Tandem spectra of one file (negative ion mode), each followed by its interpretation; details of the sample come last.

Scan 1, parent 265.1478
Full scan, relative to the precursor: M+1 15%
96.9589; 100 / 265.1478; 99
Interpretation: Ion formula C12H25O4S-; adduct and structure open. This scan alone may not settle the call. RT 12.1 min. Energy setting: 40.

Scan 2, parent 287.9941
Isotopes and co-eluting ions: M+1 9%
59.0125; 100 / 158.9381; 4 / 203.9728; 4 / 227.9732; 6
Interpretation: Tentative formulas, best first: C8H8N3O5P2-, score 0.28. RT 12.1 min. Energy setting: 40.

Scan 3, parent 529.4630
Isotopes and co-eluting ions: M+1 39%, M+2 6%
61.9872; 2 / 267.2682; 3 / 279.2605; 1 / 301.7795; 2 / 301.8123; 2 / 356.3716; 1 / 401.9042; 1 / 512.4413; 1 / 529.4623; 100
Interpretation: Ion formula probably C35H61O3-. RT 12.0 min. Energy setting: 40.

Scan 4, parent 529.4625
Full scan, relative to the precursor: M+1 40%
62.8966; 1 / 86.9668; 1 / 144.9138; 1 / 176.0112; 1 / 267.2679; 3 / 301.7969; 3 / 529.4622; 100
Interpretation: Ion formula probably C35H61O3-. This scan alone may not settle the call. RT 12.2 min. Energy setting: 40.

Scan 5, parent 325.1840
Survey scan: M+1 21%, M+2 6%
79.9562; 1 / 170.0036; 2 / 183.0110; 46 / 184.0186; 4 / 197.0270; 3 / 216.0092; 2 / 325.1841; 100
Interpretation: Ion formula C18H29O3S-; adduct and structure open. This scan alone may not settle the call. RT 12.0 min. Energy setting: 40.

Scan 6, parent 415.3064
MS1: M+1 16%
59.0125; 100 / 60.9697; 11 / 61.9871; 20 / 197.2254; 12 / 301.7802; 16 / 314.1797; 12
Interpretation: Ion formula probably C23H43O6-. This scan alone may not settle the call. RT 12.0 min. Energy setting: 40.

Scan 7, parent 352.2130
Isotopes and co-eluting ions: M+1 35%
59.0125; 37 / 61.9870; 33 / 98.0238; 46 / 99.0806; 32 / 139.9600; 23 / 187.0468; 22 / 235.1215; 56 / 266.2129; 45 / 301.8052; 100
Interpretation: Ion formula probably C19H30NO5-. This scan alone may not settle the call. RT 12.2 min. Energy setting: 40.

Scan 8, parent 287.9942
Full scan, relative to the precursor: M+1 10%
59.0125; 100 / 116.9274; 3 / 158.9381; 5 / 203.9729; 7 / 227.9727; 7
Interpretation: Tentative formulas, best first: C8H8N3O5P2-, score 0.46. RT 12.1 min. Energy setting: 40.

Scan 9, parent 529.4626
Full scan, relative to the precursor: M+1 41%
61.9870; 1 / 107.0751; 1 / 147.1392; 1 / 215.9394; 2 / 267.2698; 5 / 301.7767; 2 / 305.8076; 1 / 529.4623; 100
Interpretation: Ion formula probably C35H61O3-. RT 12.1 min. Energy setting: 40.

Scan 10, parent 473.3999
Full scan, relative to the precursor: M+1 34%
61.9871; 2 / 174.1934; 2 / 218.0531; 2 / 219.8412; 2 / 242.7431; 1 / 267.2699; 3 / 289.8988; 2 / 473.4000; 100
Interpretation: Ion formula probably C31H53O3-. RT 12.1 min. Energy setting: 40.

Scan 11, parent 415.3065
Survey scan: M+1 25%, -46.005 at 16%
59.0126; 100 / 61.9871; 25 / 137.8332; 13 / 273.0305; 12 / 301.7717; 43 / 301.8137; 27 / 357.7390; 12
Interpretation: Ion formula probably C23H43O6-. This scan alone may not settle the call. Much of the strong signal is not assigned to this ion. RT 12.1 min. Energy setting: 40.

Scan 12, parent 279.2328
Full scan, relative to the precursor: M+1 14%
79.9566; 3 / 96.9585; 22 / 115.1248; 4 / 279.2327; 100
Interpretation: Ion formula C18H31O2-; adduct and structure open. This scan alone may not settle the call. RT 12.0 min. Energy setting: 40.

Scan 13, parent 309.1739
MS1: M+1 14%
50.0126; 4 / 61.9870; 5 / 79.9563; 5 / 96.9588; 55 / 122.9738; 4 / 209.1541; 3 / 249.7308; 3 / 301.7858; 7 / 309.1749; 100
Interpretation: Ion formula C14H29O5S-; adduct and structure open. This scan alone may not settle the call. RT 12.1 min. Energy setting: 40.

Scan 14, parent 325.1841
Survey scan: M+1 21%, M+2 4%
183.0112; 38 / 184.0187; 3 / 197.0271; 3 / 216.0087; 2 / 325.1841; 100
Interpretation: C18H29O3S-; most likely C18H30O3S as [M-H]-. No structure assigned. Likely class: Benzene and substituted derivatives. This scan alone may not settle the call. RT 12.1 min. Energy setting: 40.
Fragment ions: 325.1841 C18H29O3S- precursor; 197.0271 C9H9O3S-; 183.0112 C8H7O3S-
Structure candidates for C18H30O3S [M-H]-, most likely first: 4-dodecan-3-ylbenzenesulfonic acid, CCCCCCCCCC(CC)c1ccc(S(=O)(=O)O)cc1 (16%); 4-dodecan-6-ylbenzenesulfonic acid, CCCCCCC(CCCCC)c1ccc(S(=O)(=O)O)cc1 (11%); 4-dodecan-2-ylbenzenesulfonic acid, CCCCCCCCCCC(C)c1ccc(S(=O)(=O)O)cc1 (6%); Dodecylbenzenesulfonic acid, CCCCCCCCCCCCc1ccc(S(=O)(=O)O)cc1 (5%); not listed (62%)

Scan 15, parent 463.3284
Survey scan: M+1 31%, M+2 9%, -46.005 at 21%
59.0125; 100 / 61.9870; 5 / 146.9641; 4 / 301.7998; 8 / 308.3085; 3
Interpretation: Ion formula probably C24H47O8-. This scan alone may not settle the call. RT 12.0 min. Energy setting: 40.

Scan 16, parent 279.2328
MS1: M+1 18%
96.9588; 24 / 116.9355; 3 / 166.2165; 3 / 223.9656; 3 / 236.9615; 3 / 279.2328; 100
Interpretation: Ion formula probably C18H31O2-. RT 12.1 min. Energy setting: 40.

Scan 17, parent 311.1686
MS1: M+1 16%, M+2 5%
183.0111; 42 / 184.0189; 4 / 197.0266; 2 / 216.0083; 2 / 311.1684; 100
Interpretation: Ion formula probably C17H27O3S-. This spectrum alone may not be enough to confirm it. RT 12.1 min. Energy setting: 40.

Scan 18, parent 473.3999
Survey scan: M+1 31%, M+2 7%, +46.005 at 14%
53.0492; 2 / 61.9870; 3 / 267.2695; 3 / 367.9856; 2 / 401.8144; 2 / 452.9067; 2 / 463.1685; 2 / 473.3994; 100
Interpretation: Ion formula probably C31H53O3-. RT 12.1 min. Energy setting: 40.

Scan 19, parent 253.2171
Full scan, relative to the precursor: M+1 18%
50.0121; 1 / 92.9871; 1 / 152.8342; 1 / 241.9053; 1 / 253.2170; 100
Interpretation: Ion formula probably C16H29O2-. RT 12.1 min. Energy setting: 40.

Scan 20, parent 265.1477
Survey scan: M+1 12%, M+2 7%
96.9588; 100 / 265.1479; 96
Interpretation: Ion formula C12H25O4S-; adduct and structure open. This scan alone may not settle the call. RT 12.2 min. Energy setting: 40.

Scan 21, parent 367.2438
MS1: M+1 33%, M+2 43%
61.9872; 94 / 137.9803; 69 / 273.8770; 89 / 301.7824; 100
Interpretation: Ion formula probably C19H40ClO2S-. This ion alone may not settle the call. RT 12.0 min. Energy setting: 40.

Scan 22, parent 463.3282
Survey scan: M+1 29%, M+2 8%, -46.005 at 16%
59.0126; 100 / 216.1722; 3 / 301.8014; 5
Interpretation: Ion formula probably C24H47O8-. This scan alone may not settle the call. RT 12.1 min. Energy setting: 40.

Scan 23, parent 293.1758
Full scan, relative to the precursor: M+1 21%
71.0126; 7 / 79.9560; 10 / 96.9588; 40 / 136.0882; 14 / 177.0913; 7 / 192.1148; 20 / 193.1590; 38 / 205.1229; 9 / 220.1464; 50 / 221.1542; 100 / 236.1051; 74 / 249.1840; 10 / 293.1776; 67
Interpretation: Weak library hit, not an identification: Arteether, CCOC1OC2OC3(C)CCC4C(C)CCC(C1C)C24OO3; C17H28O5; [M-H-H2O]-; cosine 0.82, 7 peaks. Tentative formulas, best first: C17H25O4-, score 0.86. Assuming C17H25O4-: fragments: 221.1542 C14H21O2-, 205.1229 C13H17O2-, 193.1590 C13H21O-, 177.0913 C11H13O2-. RT 12.1 min. Energy setting: 40.

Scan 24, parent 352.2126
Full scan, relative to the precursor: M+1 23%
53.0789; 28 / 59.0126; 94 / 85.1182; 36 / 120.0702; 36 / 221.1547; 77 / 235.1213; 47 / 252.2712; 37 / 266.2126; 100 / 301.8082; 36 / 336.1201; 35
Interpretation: Ion formula probably C19H30NO5-. This scan alone may not settle the call. RT 12.1 min. Energy setting: 40.

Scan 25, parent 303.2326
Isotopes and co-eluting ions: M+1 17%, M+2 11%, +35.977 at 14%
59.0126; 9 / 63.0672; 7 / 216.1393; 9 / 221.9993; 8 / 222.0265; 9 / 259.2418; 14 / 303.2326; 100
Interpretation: Ion formula probably C20H31O2-. RT 12.1 min. Energy setting: 40.

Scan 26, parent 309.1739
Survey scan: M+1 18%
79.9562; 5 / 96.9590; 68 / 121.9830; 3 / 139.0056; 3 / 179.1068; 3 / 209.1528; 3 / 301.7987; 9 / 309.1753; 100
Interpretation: Ion formula C14H29O5S-; adduct and structure open. This scan alone may not settle the call. RT 12.2 min. Energy setting: 40.

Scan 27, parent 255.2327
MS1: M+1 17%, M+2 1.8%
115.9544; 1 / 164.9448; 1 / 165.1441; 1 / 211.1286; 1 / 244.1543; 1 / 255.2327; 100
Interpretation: Ion formula probably C16H31O2-. RT 12.0 min. Energy setting: 40.

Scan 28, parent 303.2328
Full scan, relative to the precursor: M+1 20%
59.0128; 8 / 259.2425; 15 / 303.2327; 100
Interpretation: C20H31O2-; most likely C20H32O2 as [M-H]-. No structure assigned. This scan alone may not settle the call. RT 12.0 min. Energy setting: 40.
Fragment ions: 303.2327 C20H31O2- precursor; 259.2425 C19H31- loss of CO2

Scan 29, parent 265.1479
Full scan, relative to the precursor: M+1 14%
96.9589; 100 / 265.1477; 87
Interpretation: Ion formula C12H25O4S-; adduct and structure open. This scan alone may not settle the call. RT 12.0 min. Energy setting: 40.

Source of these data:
MS platform: Thermo Q Exactive HF hybrid Orbitrap
Study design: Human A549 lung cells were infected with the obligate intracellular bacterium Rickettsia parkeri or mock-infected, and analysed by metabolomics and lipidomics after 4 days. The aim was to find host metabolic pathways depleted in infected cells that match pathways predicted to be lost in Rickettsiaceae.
Run details: run type: blank
Dataset: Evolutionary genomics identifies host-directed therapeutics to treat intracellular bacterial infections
